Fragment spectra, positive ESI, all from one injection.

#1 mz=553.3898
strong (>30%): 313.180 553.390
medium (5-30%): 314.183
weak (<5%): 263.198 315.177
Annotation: Likely formula C30H58O5S ([M+Na]+, ion C30H58NaO5S+). Estimated probability 0.71. RT 6.6 min.
Structure candidates for C30H58O5S [M+Na]+, most likely first: Didodecyl 3,3'-sulphinylbispropionate, CCCCCCCCCCCCOC(=O)CC[S+]([O-])CCC(=O)OCCCCCCCCCCCC: 0.37 | none of these: 0.63
Peaks: 263.198: C15H28NaO2+ | 313.180: C15H30NaO3S+ | 553.390: C30H58NaO5S+ (precursor)

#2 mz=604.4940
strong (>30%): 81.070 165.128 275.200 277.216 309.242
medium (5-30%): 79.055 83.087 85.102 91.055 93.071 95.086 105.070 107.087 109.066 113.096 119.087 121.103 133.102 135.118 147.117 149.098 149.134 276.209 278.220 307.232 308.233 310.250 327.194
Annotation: Likely formula C37H62O5 ([M+NH4]+, ion C37H66NO5+). Estimated probability 0.76. RT 6.6 min.
Peaks: 79.055: C6H7+ | 81.070: C6H9+ | 83.087: C6H11+ | 85.102: C6H13+ | 91.055: C7H7+ | 93.071: C7H9+ | 95.086: C7H11+ | 105.070: C8H9+ | 113.096: C7H13O+ | 147.117: C11H15+ | 165.128: C11H17O+ | 275.200: C18H27O2+ | 276.209: C18H28O2+• | 277.216: C18H29O2+ | 309.242: C19H33O3+ | 327.194: C21H27O3+

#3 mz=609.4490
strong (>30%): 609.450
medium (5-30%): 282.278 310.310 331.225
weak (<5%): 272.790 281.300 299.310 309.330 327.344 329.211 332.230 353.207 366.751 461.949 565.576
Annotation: Best ion formula, uncertain: C37H62NaO5+. Another ion of the same compound would help confirm this. RT 6.6 min.

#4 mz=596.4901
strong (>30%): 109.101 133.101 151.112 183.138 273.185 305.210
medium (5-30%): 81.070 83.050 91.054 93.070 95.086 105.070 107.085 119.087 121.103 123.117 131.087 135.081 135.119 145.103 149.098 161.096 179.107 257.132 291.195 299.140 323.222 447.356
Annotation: Ranked ion formulas (unconfirmed): C35H66NO6+ (score 0.54, explains 93%). Top candidate: [M+NH4]+ of C35H62O6. Under C35H66NO6+: fragment formulas: 323.222 C19H31O4+, 305.210 C19H29O3+, 291.195 C18H27O3+, 273.185 C18H25O2+, 183.138 C11H19O2+, 179.107 C11H15O2+, 161.096 C11H13O+, 151.112 C10H15O+, 135.081 C9H11O+, 123.117 C9H15+, 109.101 C8H13+, 107.085 C8H11+, 105.070 C8H9+, 95.086 C7H11+, 93.070 C7H9+, 91.054 C7H7+, 83.050 C5H7O+, 81.070 C6H9+. RT 6.7 min.

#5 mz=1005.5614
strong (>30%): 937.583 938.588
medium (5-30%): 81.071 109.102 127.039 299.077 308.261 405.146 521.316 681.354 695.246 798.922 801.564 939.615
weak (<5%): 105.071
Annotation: Fragments with one fitting formula: 127.039 C6H7O3+, 81.071 C6H9+. RT 6.7 min.

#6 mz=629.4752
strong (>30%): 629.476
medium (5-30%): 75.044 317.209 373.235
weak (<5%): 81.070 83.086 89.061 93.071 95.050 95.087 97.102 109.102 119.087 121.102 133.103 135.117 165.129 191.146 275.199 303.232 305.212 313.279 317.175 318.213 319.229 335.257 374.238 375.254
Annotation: Best ion formula, uncertain: C37H66NaO6+. RT 6.7 min.
Peaks: 75.044: C3H7O2+ | 81.070: C6H9+ | 83.086: C6H11+ | 95.050: C6H7O+ | 135.117: C10H15+ | 303.232: C20H31O2+ | 305.212: C19H29O3+ | 317.175: C19H25O4+ | 317.209: C18H30NaO3+ | 373.235: C21H34NaO4+ | 375.254: C23H35O4+ | 629.476: C37H66NaO6+ (precursor)

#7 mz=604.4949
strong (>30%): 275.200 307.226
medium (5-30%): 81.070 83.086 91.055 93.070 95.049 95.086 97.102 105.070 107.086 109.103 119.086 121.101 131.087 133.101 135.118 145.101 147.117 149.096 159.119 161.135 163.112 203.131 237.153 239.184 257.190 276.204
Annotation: Likely formula C37H62O5 ([M+NH4]+, ion C37H66NO5+). A better scan would help confirm this. Estimated probability 0.70. RT 6.7 min.
Peaks: 81.070: C6H9+ | 83.086: C6H11+ | 93.070: C7H9+ | 95.049: C6H7O+ | 95.086: C7H11+ | 97.102: C7H13+ | 105.070: C8H9+ | 107.086: C8H11+ | 119.086: C9H11+ | 145.101: C11H13+ | 147.117: C11H15+ | 149.096: C10H13O+ | 163.112: C11H15O+ | 257.190: C18H25O+ | 275.200: C18H27O2+ | 307.226: C19H31O3+

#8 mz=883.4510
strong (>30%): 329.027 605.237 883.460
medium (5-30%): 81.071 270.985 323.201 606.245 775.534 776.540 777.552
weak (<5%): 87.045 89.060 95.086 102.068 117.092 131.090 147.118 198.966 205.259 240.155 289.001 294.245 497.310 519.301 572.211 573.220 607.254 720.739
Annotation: Fragments with one fitting formula: 95.086 C7H11+, 81.071 C6H9+. RT 6.8 min.

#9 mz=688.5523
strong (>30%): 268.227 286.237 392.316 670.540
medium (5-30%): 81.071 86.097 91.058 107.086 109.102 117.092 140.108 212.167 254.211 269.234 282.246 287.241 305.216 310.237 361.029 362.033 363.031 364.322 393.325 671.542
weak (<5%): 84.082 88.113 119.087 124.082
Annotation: Mass differences fit H2O to 670.540. Fragments with one fitting formula: 107.086 C8H11+, 86.097 C5H12N+, 81.071 C6H9+. RT 6.8 min.

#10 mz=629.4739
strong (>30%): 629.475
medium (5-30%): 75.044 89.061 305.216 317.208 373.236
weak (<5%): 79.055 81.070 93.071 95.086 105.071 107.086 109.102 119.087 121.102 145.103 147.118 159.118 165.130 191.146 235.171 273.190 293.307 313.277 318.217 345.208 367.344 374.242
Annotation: Best ion formula, uncertain: C37H66NaO6+. RT 6.8 min.
Peaks: 75.044: C3H7O2+ | 79.055: C6H7+ | 81.070: C6H9+ | 93.071: C7H9+ | 95.086: C7H11+ | 107.086: C8H11+ | 109.102: C8H13+ | 317.208: C18H30NaO3+ | 345.208: C21H29O4+ | 373.236: C21H34NaO4+ | 629.475: C37H66NaO6+ (precursor)

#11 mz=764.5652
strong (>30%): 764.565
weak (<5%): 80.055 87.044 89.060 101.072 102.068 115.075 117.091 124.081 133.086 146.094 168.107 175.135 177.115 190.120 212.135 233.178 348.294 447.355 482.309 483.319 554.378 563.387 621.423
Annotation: Tentatively the lipid HexCer 36:2;O3 (C42H79NO9, [M+Na]+). A better scan would help confirm this. Estimated probability 0.64. RT 6.9 min.
Peaks: 87.044: C4H7O2+ | 115.075: C6H11O2+ | 117.091: C6H13O2+ | 146.094: C8H13NNa+ | 175.135: C12H17N+• | 190.120: C10H17NNaO+ | 233.178: C15H23NO+• | 621.423: C33H60NNaO8+• | 764.565: C42H79NNaO9+ (precursor)

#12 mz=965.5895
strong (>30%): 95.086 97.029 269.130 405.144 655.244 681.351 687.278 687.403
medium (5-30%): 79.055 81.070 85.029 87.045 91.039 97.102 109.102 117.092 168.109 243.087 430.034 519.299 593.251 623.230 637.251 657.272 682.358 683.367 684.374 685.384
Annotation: Fragments with one fitting formula: 117.092 C6H13O2+, 109.102 C8H13+, 97.102 C7H13+, 97.029 C5H5O2+, 95.086 C7H11+, 91.039 C3H7O3+, 87.045 C4H7O2+, 85.029 C4H5O2+, 81.070 C6H9+, 79.055 C6H7+. RT 6.9 min.

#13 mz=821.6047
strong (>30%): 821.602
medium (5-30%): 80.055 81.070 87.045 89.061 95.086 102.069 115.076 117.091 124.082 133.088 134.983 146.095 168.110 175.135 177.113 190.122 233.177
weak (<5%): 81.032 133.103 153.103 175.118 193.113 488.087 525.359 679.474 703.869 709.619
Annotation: Fragments with one fitting formula: 115.076 C6H11O2+, 95.086 C7H11+, 89.061 C4H9O2+, 87.045 C4H7O2+, 81.070 C6H9+. Possible markers: 89.061 (polyethylene glycol unit). RT 6.9 min.

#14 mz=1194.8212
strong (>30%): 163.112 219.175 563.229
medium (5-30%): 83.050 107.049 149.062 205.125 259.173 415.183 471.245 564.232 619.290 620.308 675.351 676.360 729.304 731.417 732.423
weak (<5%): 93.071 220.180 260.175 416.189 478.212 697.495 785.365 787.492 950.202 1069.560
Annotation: Likely Antioxidant 1010, CC(C)(C)c1cc(CCC(=O)OCC(COC(=O)CCc2cc(C(C)(C)C)c(O)c(C(C)(C)C)c2)(COC(=O)CCc2cc(C(C)(C)C)c(O)c(C(C)(C)C)c2)COC(=O)CCc2cc(C(C)(C)C)c(O)c(C(C)(C)C)c2)cc(C(C)(C)C)c1O (C73H108O12, [M+NH4]+). Estimated probability 0.82. RT 6.9 min.
Structure candidates for C73H108O12 [M+NH4]+, most likely first: Antioxidant 1010, CC(C)(C)c1cc(CCC(=O)OCC(COC(=O)CCc2cc(C(C)(C)C)c(O)c(C(C)(C)C)c2)(COC(=O)CCc2cc(C(C)(C)C)c(O)c(C(C)(C)C)c2)COC(=O)CCc2cc(C(C)(C)C)c(O)c(C(C)(C)C)c2)cc(C(C)(C)C)c1O: 0.82 | none of these: 0.18
Peaks: 83.050: C5H7O+ | 107.049: C7H7O+ hydroxybenzyl | 163.112: C11H15O+ | 219.175: C15H23O+ (piece *Cc1cc(C(C)(C)C)c(O)c(C(C)(C)C)c1) | 415.183: C16H31O12+ | 471.245: C20H39O12+ | 675.351: C40H51O9+ | 731.417: C44H59O9+

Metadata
Source: Zea mays with Bacillus subtilis
Acquired on: Q-Exactive
Preparation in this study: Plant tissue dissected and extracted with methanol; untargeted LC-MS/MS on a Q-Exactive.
Treatment: Bacillus subtilis inoculation
Material: corn plant tissue
Extract: methanol
Title: Corn-Bacillus Interaction V
